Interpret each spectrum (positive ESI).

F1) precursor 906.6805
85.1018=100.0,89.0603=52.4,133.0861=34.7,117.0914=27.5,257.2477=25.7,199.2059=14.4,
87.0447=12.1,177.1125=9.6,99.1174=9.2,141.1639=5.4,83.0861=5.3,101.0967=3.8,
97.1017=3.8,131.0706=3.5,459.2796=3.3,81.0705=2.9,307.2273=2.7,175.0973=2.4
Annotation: Low-mass fragments fit 141.1639 C10H21+, 133.0861 C6H13O3+, 117.0914 C6H13O2+, 99.1174 C7H15+, 89.0603 C4H9O2+, 87.0447 C4H7O2+, 85.1018 C6H13+, 83.0861 C6H11+. Possible markers: 133.0861 (polyethylene glycol unit), 89.0603 (polyethylene glycol unit). Retention 10.2 min.

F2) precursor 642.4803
103.0395=100.0 C4H7O3+,89.0603=44.6 C4H9O2+,133.0862=19.2 C6H13O3+,85.1018=16.0 C6H13+,87.0447=14.8 C4H7O2+,601.4078=13.9,
103.0758=11.4 C5H11O2+,147.0653=10.4 C6H11O4+,177.1123=8.0 C8H17O4+,285.2789=7.6 C18H37O2+,117.0913=7.3 C6H13O2+,97.1017=6.9 C7H13+,
131.0705=6.0 C6H11O3+,235.1177=5.3 C10H19O6+,83.0862=4.9 C6H11+,147.1017=4.6 C7H15O3+,329.3050=4.5 C20H41O3+,111.1173=4.3 C8H15+
Annotation: [M+NH4]+ of C32H64O11; a weak lead is CCCCCCCCCCCCCCOCCOCCOCCOCCOCCOCCOCCOCCOCC(=O)O or something close to it. Likely class: Carboxylic acids and derivatives. Retention 10.2 min.
Candidates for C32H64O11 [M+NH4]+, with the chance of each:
CCCCCCCCCCCCCCOCCOCCOCCOCCOCCOCCOCCOCCOCC(=O)O: 0.60
not listed: 0.40

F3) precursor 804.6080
85.1019=100.0 C6H13+,89.0603=51.5 C4H9O2+,133.0862=40.4 C6H13O3+,257.2477=27.1 C16H33O2+,117.0914=22.8 C6H13O2+,199.2059=18.2 C13H27O+,
177.1125=12.3 C8H17O4+,87.0447=10.9 C4H7O2+,99.1174=9.3 C7H15+,141.1640=6.9 C10H21+,415.2541=5.9 C18H39O10+,83.0862=4.0 C6H11+,
101.0965=3.1,175.0969=2.8,131.0704=2.8,97.1017=2.6,315.2897=2.2,109.1016=2.1
Annotation: Likely formula C40H82O14 ([M+NH4]+, ion C40H86NO14+). Likely class: Organooxygen compounds. Retention 10.1 min.
Candidates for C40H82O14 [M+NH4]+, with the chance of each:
CCCCCCCCCCOCC(C)OCC(C)OCC(C)OCC(C)OCCOCCOCCOCCOCCOCCOCCOCCOCCO (in silico): 0.22
not listed: 0.78

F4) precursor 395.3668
395.3663=100.0 C29H47+ (precursor),145.1014=78.6 C11H13+,159.1170=72.3 C12H15+,81.0706=68.1 C6H9+,133.1014=50.9 C10H13+,377.3165=48.2,
147.1170=47.9 C11H15+,347.3058=47.9,95.0861=40.5 C7H11+,105.0704=30.1 C8H9+,109.1017=28.9 C8H13+,107.0860=27.4 C8H11+,
173.1327=25.8 C13H17+,131.0858=22.4 C10H11+,83.0862=21.4 C6H11+,97.1018=20.8 C7H13+,335.3058=20.7,85.1019=20.1 C6H13+
Annotation: Tentative composition C29H47+. Likely class: Steroids and steroid derivatives. Retention 10.1 min.
Candidates, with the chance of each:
Ikshusterol, CCC(CCC(C)C1CCC2C3C(O)C=C4CC(O)CCC4(C)C3CCC12C)C(C)C as [M+H-2H2O]+: 0.19
Stigmast-4-ene-3,6-diol, CCC(CCC(C)C1CCC2C3CC(O)C4=CC(O)CCC4(C)C3CCC12C)C(C)C as [M+H-2H2O]+: 0.04
CCC(CCC(C)C1CCC2C3C=CC4=CC=CCC4(C)C3CCC12C)C(C)C as [M+H]+: 0.04
not listed: 0.73

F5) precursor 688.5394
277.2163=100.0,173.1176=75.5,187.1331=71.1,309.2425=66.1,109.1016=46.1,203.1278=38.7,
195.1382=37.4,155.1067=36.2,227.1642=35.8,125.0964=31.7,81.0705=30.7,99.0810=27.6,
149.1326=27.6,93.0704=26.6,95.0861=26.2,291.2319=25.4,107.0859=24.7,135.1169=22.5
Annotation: Low-mass fragments fit 173.1176 C9H17O3+, 149.1326 C11H17+, 135.1169 C10H15+, 125.0964 C8H13O+, 109.1016 C8H13+, 107.0859 C8H11+, 99.0810 C6H11O+, 95.0861 C7H11+, 93.0704 C7H9+, 81.0705 C6H9+. Retention 10.0 min.

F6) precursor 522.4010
75.0448=100.0 C3H7O2+,97.1018=31.7 C7H13+,83.0862=20.7 C6H11+,85.0291=18.6 C4H5O2+,343.3212=16.3 C21H43O3+,111.1172=16.0 C8H15+,
95.0862=9.3 C7H11+,85.1019=8.0 C6H13+,81.0706=8.0 C6H9+,268.2997=7.6 C18H38N+,97.0291=7.4 C5H5O2+,127.0393=7.1 C6H7O3+,
125.1329=6.9 C9H17+,145.0497=5.0 C6H9O4+,91.0395=4.5 C3H7O3+,109.1016=4.4 C8H13+,93.0703=3.9,107.0860=3.2
Annotation: Tentatively the lipid MGMG O-18:1 (C27H52O8, [M+NH4]+). Retention 10.2 min.

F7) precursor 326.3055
326.3057=100.0 C20H40NO2+ (precursor),309.2788=39.1 C20H37O2+,308.2952=17.3 C20H38NO+,95.0860=15.6 C7H11+,121.1015=13.4 C9H13+,83.0861=13.3 C6H11+,
81.0705=12.2 C6H9+,97.1017=11.8 C7H13+,135.1169=9.7 C10H15+,109.1016=8.0 C8H13+,93.0705=6.7 C7H9+,186.2219=5.6 C12H28N+,
308.2589=5.4,107.0860=5.2 C8H11+,247.2419=3.6 C18H31+,149.1328=3.5 C11H17+,125.0964=3.5 C8H13O+,111.1173=3.4 C8H15+
Annotation: Tentatively the lipid NAE 18:1 (C20H39NO2, [M+H]+). Retention 10.1 min.

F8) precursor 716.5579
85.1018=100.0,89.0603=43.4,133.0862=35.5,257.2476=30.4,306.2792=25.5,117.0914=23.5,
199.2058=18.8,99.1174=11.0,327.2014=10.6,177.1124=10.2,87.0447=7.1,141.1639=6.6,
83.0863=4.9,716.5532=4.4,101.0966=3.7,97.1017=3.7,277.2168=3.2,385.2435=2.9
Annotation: Low-mass fragments fit 141.1639 C10H21+, 133.0862 C6H13O3+, 117.0914 C6H13O2+, 99.1174 C7H15+, 89.0603 C4H9O2+, 87.0447 C4H7O2+, 85.1018 C6H13+. Possible markers: 133.0862 (polyethylene glycol unit), 89.0603 (polyethylene glycol unit). Retention 10.1 min.

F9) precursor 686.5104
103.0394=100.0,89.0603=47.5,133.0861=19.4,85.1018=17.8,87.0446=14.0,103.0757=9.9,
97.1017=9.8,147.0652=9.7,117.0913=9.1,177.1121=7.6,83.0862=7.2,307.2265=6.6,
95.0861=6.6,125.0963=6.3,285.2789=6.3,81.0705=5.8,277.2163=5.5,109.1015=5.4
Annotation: Low-mass fragments fit 133.0861 C6H13O3+, 125.0963 C8H13O+, 117.0913 C6H13O2+, 109.1015 C8H13+, 103.0757 C5H11O2+, 103.0394 C4H7O3+, 97.1017 C7H13+, 95.0861 C7H11+, 89.0603 C4H9O2+, 87.0446 C4H7O2+, 85.1018 C6H13+, 83.0862 C6H11+, 81.0705 C6H9+. Possible markers: 133.0861 (polyethylene glycol unit), 89.0603 (polyethylene glycol unit). Retention 10.2 min.

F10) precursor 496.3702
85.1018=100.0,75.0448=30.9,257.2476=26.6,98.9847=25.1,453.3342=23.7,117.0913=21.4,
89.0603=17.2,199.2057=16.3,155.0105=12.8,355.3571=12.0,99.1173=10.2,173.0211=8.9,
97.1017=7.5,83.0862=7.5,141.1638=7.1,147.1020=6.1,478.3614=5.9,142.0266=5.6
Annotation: Low-mass fragments fit 147.1020 C7H15O3+, 141.1638 C10H21+, 117.0913 C6H13O2+, 99.1173 C7H15+, 97.1017 C7H13+, 89.0603 C4H9O2+, 85.1018 C6H13+, 83.0862 C6H11+, 75.0448 C3H7O2+. Possible markers: 89.0603 (polyethylene glycol unit). Retention 10.2 min.

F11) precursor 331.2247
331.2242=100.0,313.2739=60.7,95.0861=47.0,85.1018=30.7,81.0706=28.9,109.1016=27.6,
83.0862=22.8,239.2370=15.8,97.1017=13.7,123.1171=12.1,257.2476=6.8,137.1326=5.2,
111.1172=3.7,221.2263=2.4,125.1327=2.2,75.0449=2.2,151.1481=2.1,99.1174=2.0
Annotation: Low-mass fragments fit 137.1326 C10H17+, 123.1171 C9H15+, 111.1172 C8H15+, 109.1016 C8H13+, 97.1017 C7H13+, 95.0861 C7H11+, 85.1018 C6H13+, 83.0862 C6H11+, 81.0706 C6H9+. Retention 10.2 min.

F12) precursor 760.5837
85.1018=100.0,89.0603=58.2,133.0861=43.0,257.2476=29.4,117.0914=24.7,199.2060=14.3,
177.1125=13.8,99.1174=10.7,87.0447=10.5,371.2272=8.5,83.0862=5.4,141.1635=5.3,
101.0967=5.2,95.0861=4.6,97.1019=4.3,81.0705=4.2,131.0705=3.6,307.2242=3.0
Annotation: Low-mass fragments fit 141.1635 C10H21+, 133.0861 C6H13O3+, 117.0914 C6H13O2+, 101.0967 C6H13O+, 99.1174 C7H15+, 89.0603 C4H9O2+, 87.0447 C4H7O2+, 85.1018 C6H13+, 83.0862 C6H11+. Possible markers: 133.0861 (polyethylene glycol unit), 89.0603 (polyethylene glycol unit). Retention 10.1 min.

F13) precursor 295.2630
245.2263=100.0 C18H29+,263.2368=84.5 C18H31O+,95.0860=75.6 C7H11+,97.1016=74.1 C7H13+,81.0705=74.1 C6H9+,83.0861=73.6 C6H11+,
109.1015=52.9 C8H13+,133.1012=41.8 C10H13+,121.1013=40.0 C9H13+,149.1325=39.0 C11H17+,147.1168=36.3 C11H15+,161.1324=34.6 C12H17+,
135.1169=33.8 C10H15+,123.1170=32.4 C9H15+,111.1171=32.0 C8H15+,107.0858=30.1 C8H11+,93.0704=28.7 C7H9+,119.0857=28.4 C9H11+
Annotation: Likely formula C19H34O2 ([M+H]+, ion C19H35O2+). Likely class: Fatty Acyls. Retention 10.1 min.

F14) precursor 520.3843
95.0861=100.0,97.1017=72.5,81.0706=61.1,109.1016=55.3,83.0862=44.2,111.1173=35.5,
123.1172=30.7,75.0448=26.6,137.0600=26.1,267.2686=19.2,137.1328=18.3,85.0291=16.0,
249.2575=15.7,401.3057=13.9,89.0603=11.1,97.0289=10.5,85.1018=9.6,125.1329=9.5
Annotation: Ranked ion formulas (unconfirmed): C27H54NO8+, score 0.81. If C27H54NO8+: main product ions: 401.3057 C26H41O3+, 267.2686 C18H35O+, 249.2575 C18H33+, 137.1328 C10H17+, 137.0600 C8H9O2+, 125.1329 C9H17+, 123.1172 C9H15+, 111.1173 C8H15+, 109.1016 C8H13+, 97.1017 C7H13+, 97.0289 C5H5O2+, 95.0861 C7H11+, 85.1018 C6H13+, 85.0291 C4H5O2+, 83.0862 C6H11+, 81.0706 C6H9+, 75.0448 C3H7O2+. Retention 10.0 min.

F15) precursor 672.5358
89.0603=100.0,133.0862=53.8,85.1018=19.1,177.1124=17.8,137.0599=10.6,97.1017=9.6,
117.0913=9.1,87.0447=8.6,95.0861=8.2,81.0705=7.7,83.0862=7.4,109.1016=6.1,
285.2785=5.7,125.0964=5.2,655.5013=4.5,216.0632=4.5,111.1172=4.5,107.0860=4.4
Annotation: Low-mass fragments fit 133.0862 C6H13O3+, 125.0964 C8H13O+, 117.0913 C6H13O2+, 109.1016 C8H13+, 97.1017 C7H13+, 95.0861 C7H11+, 89.0603 C4H9O2+, 87.0447 C4H7O2+, 85.1018 C6H13+, 83.0862 C6H11+, 81.0705 C6H9+. Possible markers: 133.0862 (polyethylene glycol unit), 89.0603 (polyethylene glycol unit). Retention 10.2 min.

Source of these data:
Organism: Mus musculus
Instrument: Q Exactive
Preparation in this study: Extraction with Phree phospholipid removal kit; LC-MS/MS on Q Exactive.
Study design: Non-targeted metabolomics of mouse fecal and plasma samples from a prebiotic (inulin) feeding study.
Treatment: inulin prebiotic
Extract: Phree phospholipid removal kit
Material: feces
Dataset: Plasma and Fecal Samples
MassIVE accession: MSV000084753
